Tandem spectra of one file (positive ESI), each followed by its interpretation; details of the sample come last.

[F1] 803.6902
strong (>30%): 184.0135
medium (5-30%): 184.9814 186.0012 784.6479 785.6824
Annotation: Tentatively the lipid PE-Cer 44:1;O2 (C46H93N2O6P, [M+H]+). The selected precursor is its M+2 isotope peak. Confidence 0.52. RT = 1422 s

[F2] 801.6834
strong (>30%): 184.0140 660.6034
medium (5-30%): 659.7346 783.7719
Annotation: Ion formula probably C46H94N2O6P+. Confidence 0.64. RT = 1410 s.
Fragment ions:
  660.6034 = C39H83NO4P+ loss of C7H11NO2

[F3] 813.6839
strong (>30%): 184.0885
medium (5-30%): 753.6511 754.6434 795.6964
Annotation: Probably SM 42:2;O2, C47H93N2O6P, as [M+H]+. A better scan would help confirm this. Confidence 0.77. RT = 1409 s.
Fragment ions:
  754.6434 = C45H89NO5P+ loss of C2H5NO
  753.6511 = C46H90O5P+ loss of CH4N2O

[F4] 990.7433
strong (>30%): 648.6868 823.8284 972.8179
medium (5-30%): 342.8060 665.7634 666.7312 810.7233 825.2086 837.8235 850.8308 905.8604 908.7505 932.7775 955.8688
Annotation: Ion formula probably C54H104NO14+. Another ion of the same compound would help confirm this. Much of the strong signal is not assigned to this ion. RT = 1421 s

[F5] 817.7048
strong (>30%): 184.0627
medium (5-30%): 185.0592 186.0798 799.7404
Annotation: Ion formula probably C47H96N2O6P+. The selected precursor is its M+2 isotope peak. RT = 1418 s

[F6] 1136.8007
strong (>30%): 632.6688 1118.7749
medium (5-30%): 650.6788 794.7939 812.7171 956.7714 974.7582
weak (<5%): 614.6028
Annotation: The ion is C60H114NO18+. Likely class: Sphingolipids. A better scan would help confirm this. Confidence 0.95. RT = 1419 s.
Fragment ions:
  956.7714 = C55H106NO11+ loss of C5H8O7
  794.7939 = C51H104NO4+
  650.6788 = C43H88NO2+
  632.6688 = C43H86NO+

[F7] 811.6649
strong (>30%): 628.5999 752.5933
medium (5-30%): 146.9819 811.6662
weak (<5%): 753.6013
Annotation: Probably SM 40:0;O2, C45H93N2O6P, as [M+Na]+. Confidence 0.77. RT = 1414 s.
Fragment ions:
  811.6662 = precursor
  752.5933 = C42H84NNaO6P+ loss of C3H9N
  146.9819 = C2H5NaO4P+

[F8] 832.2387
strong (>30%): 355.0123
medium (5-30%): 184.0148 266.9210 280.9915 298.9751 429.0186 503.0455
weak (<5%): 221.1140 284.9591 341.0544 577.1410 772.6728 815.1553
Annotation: Likely siloxane background ion. A better scan would help confirm this. Confidence 0.93. RT = 1416 s

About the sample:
Organism: Homo sapiens
Mass spectrometer: LTQ Orbitrap Velos
Method: positive ion mode lipidomics, LC-MS/MS
Strain: Huh7 cell line
Time: 48 h post infection
Material: cultured cells (lipid extract)
Treatment: mock infection
Project: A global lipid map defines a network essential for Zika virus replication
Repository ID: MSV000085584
